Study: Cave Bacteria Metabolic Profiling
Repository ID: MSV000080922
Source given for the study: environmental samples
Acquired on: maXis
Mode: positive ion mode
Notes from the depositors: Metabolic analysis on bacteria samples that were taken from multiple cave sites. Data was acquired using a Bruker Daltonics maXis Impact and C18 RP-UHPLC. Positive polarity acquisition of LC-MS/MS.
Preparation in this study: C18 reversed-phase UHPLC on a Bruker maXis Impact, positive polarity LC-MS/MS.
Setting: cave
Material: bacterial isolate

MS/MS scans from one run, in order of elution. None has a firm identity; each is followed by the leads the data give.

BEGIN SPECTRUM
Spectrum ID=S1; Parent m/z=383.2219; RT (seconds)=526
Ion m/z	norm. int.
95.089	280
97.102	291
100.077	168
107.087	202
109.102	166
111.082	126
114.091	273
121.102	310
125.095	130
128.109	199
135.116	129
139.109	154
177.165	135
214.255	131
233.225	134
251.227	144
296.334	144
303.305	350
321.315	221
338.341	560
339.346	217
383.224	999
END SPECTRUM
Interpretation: Low-mass fragments fit 128.109 C7H14NO+, 121.102 C9H13+, 109.102 C8H13+, 107.087 C8H11+, 97.102 C7H13+. No confident formula. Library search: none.

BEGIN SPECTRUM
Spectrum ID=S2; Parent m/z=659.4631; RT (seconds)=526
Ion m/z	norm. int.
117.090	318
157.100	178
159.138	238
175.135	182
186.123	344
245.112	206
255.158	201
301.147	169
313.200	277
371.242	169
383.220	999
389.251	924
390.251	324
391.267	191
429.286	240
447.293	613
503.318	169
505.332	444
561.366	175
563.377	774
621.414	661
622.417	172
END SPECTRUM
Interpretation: Ion formula probably C36H68O8P+. This ion alone may not settle the call.
Fragment ions: 117.090: C6H13O2+; 157.100: C12H13+; 159.138: C9H19O2+; 255.158: C14H23O4+; 301.147: C18H21O4+; 313.200: C17H29O5+; 383.220: C17H36O7P+; 503.318: C26H48O7P+; 505.332: C26H50O7P+; 561.366: C33H54O5P+ (C3H14O3 lost); 563.377: C29H56O8P+ (C7H12 lost)

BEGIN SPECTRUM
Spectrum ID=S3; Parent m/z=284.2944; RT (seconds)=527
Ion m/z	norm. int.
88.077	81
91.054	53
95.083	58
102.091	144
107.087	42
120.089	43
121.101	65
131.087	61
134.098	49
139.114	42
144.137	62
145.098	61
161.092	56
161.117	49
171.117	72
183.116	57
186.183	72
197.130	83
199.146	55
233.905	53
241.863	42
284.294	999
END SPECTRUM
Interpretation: Ion formula probably C18H38NO+.

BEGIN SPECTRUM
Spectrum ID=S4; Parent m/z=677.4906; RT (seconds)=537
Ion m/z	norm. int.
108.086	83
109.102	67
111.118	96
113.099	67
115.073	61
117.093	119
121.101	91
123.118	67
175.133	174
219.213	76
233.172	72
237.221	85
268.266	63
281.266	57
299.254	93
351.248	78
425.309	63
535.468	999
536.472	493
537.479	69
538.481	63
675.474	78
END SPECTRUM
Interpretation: Low-mass fragments fit 123.118 C9H15+, 111.118 C8H15+, 109.102 C8H13+. No confident formula. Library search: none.

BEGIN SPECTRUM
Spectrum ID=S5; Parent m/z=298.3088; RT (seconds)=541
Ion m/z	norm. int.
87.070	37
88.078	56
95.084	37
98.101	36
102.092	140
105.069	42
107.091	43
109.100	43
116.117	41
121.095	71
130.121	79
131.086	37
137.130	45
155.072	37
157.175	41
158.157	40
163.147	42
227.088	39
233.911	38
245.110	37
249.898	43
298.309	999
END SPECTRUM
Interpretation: Ion formula probably C19H40NO+. A better scan would help confirm this.

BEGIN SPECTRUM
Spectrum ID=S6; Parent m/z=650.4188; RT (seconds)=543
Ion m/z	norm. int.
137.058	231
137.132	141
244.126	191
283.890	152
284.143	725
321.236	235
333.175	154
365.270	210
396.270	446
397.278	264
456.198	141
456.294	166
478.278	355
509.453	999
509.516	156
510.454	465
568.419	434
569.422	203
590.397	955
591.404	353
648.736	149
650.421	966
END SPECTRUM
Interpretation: Ion formula probably C34H61NNaO9+. A better scan would help confirm this.
Fragment ions: 137.132: C10H17+; 397.278: C19H41O8+; 478.278: C24H41NNaO7+; 509.453: C32H61O4+; 590.397: C32H57NNaO7+ (C2H4O2 lost); 650.421: C34H61NNaO9+ (precursor)

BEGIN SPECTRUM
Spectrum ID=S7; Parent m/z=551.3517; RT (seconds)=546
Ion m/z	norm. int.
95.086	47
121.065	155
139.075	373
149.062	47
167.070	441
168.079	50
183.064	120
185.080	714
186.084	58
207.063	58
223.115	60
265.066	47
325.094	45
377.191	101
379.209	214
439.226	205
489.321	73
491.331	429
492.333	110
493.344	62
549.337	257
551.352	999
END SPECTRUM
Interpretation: Likely formula C29H52O8 ([M+Na]+, ion C29H52NaO8+).
Fragment ions: 95.086: C7H11+; 121.065: C8H9O+; 167.070: C9H11O3+; 223.115: C9H19O6+; 377.191: C19H30NaO6+; 379.209: C19H32NaO6+; 439.226: C21H36NaO8+; 491.331: C27H48NaO6+ (C2H4O2 lost); 551.352: C29H52NaO8+ (precursor)

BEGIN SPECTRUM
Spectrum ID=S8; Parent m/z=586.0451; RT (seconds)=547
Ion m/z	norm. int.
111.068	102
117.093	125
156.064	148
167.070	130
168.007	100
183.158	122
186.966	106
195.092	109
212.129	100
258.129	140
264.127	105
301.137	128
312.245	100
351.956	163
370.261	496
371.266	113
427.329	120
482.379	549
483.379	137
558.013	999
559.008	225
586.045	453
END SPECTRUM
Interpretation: Mass differences fit C2H4 to 558.013. Low-mass fragments fit 117.093 C6H13O2+. No confident formula. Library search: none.

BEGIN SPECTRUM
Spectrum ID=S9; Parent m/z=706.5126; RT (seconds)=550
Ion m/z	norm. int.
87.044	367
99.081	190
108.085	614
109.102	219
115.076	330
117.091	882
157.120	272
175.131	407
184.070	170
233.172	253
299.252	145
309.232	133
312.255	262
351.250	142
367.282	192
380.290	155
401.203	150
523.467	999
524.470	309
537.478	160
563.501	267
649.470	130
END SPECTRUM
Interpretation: Low-mass fragments fit 109.102 C8H13+, 87.044 C4H7O2+. No confident formula. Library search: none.

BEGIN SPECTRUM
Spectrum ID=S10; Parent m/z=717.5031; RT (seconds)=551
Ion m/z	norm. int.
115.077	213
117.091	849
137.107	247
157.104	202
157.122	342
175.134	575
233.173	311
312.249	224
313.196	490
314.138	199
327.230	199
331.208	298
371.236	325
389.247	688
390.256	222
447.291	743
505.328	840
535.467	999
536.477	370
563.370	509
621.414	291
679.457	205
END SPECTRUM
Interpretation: Ion formula probably C39H74O9P+. A better scan would help confirm this.
Fragment ions: 115.077: C6H11O2+; 117.091: C6H13O2+; 157.122: C9H17O2+; 175.134: C9H19O3+; 233.173: C12H25O4+; 331.208: C24H27O+; 505.328: C26H50O7P+; 563.370: C29H56O8P+; 621.414: C32H62O9P+ (C7H12 lost)
Chance of each structure for C39H73O9P [M+H]+: 13% CCCCCCC=CCCCCCCCCCC(=O)OC(COC(=O)CCCCCCCC=CCCCCCC)COP(=O)(O)OCCO; 8% Phosphatidyl ethanol, CCCCCCC=CCCCCCCCC(=O)OC(COC(=O)CCCCCCCC=CCCCCCCCC)COP(=O)(O)OCCO; 79% other

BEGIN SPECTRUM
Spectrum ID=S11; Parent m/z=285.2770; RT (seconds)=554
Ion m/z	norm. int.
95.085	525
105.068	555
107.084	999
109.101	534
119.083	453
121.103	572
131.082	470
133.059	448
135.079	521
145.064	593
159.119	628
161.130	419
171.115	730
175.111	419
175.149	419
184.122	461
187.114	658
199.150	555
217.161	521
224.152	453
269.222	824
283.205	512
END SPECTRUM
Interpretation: Ion formula probably C18H37O2+. A better scan would help confirm this. Some main peaks are unassigned, so the spectrum may be mixed.

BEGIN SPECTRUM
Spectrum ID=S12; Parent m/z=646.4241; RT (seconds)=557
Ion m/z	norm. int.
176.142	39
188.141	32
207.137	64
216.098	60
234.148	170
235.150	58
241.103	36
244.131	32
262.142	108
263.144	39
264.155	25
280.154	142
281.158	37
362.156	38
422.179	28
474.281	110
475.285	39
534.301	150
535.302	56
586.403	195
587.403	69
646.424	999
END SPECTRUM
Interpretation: Ion formula probably C35H61NNaO8+. A better scan would help confirm this.
Fragment ions: 188.141: C11H19NNa+; 216.098: C11H15NNaO2+; 264.155: C13H23NNaO3+; 362.156: C17H25NNaO6+; 422.179: C19H29NNaO8+; 474.281: C25H41NNaO6+; 534.301: C27H45NNaO8+; 586.403: C33H57NNaO6+ (C2H4O2 lost); 646.424: C35H61NNaO8+ (precursor)

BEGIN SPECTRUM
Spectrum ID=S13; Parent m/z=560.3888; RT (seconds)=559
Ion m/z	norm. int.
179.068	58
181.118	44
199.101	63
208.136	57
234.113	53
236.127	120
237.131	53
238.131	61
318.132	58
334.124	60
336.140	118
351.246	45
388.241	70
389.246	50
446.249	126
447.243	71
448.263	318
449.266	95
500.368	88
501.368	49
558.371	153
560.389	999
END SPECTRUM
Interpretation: Likely formula C31H55NO6 ([M+Na]+, ion C31H55NNaO6+). A better scan would help confirm this.
Fragment ions: 181.118: C9H18NaO2+; 238.131: C9H20NO6+; 318.132: C15H21NNaO5+; 334.124: C15H21NNaO6+; 336.140: C15H23NNaO6+; 446.249: C23H37NNaO6+; 448.263: C23H39NNaO6+; 500.368: C29H51NNaO4+ (C2H4O2 lost); 560.389: C31H55NNaO6+ (precursor)

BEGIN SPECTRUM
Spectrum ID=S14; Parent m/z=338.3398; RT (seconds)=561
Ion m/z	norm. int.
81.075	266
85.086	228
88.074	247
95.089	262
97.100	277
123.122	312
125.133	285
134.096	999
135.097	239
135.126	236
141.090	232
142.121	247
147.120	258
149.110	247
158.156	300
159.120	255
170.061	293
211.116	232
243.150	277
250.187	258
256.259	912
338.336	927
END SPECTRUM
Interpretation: Ion formula probably C22H44NO+. A better scan would help confirm this.

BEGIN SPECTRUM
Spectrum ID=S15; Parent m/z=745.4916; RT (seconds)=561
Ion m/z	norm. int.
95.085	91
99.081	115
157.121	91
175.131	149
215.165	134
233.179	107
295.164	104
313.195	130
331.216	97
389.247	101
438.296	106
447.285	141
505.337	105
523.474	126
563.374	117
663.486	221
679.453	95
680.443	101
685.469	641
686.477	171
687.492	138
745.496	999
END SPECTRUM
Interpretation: Ion formula probably C38H75NaO10P+. A better scan would help confirm this.
Fragment ions: 99.081: C6H11O+; 157.121: C9H17O2+; 175.131: C9H19O3+; 215.165: C12H23O3+; 745.496: C38H75NaO10P+ (precursor)

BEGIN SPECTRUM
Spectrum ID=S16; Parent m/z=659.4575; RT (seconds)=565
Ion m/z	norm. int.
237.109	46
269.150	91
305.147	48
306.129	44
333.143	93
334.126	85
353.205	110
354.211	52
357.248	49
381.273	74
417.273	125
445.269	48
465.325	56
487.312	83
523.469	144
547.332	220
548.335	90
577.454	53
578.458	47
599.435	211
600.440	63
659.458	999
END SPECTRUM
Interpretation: Likely formula C36H64N2O7 ([M+Na]+, ion C36H64N2NaO7+).
Fragment ions: 445.269: C23H38N2NaO5+; 487.312: C26H44N2NaO5+; 547.332: C28H48N2NaO7+; 599.435: C34H60N2NaO5+ (C2H4O2 lost); 659.458: C36H64N2NaO7+ (precursor)

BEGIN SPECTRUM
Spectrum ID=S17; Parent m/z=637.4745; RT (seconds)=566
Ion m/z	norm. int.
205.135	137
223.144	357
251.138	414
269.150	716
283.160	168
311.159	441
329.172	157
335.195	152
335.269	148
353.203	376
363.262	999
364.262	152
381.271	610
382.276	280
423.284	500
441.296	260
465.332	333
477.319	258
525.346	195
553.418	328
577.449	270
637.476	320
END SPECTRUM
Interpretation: Likely formula C36H64N2O7 ([M+H]+, ion C36H65N2O7+). This ion alone may not settle the call.
Fragment ions: 205.135: C12H17N2O+; 223.144: C12H19N2O2+; 251.138: C13H19N2O3+; 269.150: C13H21N2O4+; 311.159: C15H23N2O5+; 335.195: C18H27N2O4+; 335.269: C20H35N2O2+; 353.203: C18H29N2O5+; 363.262: C21H35N2O3+; 423.284: C23H39N2O5+; 441.296: C23H41N2O6+; 465.332: C26H45N2O5+; 477.319: C28H45O6+; 553.418: C31H57N2O6+ (C5H8O lost); 577.449: C35H61O6+ (CH4N2O lost); 637.476: C36H65N2O7+ (precursor)

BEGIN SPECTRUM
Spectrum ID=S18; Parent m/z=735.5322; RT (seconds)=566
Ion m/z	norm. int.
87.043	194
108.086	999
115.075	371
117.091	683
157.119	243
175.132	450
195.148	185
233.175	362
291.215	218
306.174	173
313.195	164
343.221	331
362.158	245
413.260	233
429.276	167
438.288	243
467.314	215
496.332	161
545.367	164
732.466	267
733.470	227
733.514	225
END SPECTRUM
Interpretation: Low-mass fragments fit 87.043 C4H7O2+. No confident formula. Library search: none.

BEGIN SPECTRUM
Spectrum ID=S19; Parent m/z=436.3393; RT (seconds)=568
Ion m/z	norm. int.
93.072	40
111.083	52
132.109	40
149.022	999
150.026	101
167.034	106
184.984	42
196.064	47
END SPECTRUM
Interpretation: Ion formula probably C26H46NO4+. A better scan would help confirm this.
Fragment ions: 93.072: C7H9+; 149.022: C8H5O3+; 167.034: C8H7O4+
Chance of each structure for C26H42O4 [M+NH4]+: 13% Diisononyl phthalate, CC(C)CCCCCCOC(=O)c1ccccc1C(=O)OCCCCCCC(C)C; 5% Octyl decyl phthalate, CCCCCCCCCCOC(=O)c1ccccc1C(=O)OCCCCCCCC; 5% Dinonyl phthalate, CCCCCCCCCOC(=O)c1ccccc1C(=O)OCCCCCCCCC; 77% other

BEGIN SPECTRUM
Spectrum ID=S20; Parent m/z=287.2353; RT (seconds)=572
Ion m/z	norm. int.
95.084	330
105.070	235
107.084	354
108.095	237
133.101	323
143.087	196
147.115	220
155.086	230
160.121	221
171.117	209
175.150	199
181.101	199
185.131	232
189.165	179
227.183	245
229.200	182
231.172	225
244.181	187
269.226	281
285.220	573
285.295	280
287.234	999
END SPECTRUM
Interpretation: Ion formula probably C20H31O+.
Fragment ions: 95.084: C7H11+; 105.070: C8H9+; 107.084: C8H11+; 133.101: C10H13+; 143.087: C11H11+; 147.115: C11H15+; 155.086: C12H11+; 171.117: C13H15+; 175.150: C13H19+; 185.131: C14H17+; 189.165: C14H21+ (C6H10O lost); 231.172: C16H23O+ (C4H8 lost); 269.226: C20H29+ (H2O lost)

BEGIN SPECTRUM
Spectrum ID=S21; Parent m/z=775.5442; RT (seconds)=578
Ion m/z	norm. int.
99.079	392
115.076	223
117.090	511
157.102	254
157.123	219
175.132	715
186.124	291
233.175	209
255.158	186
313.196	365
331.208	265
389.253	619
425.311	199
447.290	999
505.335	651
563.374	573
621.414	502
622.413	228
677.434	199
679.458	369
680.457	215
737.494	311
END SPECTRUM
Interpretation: Ion formula probably C42H80O10P+.
Fragment ions: 99.079: C6H11O+; 115.076: C6H11O2+; 117.090: C6H13O2+; 157.102: C12H13+; 157.123: C9H17O2+; 175.132: C9H19O3+; 233.175: C12H25O4+; 255.158: C14H23O4+; 389.253: C20H37O7+; 621.414: C32H62O9P+; 677.434: C35H66O10P+ (C7H14 lost); 679.458: C35H68O10P+ (C7H12 lost)

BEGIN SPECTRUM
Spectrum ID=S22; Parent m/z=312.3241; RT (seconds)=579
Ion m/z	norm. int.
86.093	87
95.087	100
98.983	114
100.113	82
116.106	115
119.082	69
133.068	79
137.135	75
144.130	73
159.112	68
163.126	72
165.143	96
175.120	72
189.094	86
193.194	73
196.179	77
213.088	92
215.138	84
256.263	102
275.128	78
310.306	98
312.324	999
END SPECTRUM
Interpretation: Ion formula probably C20H42NO+. A better scan would help confirm this.
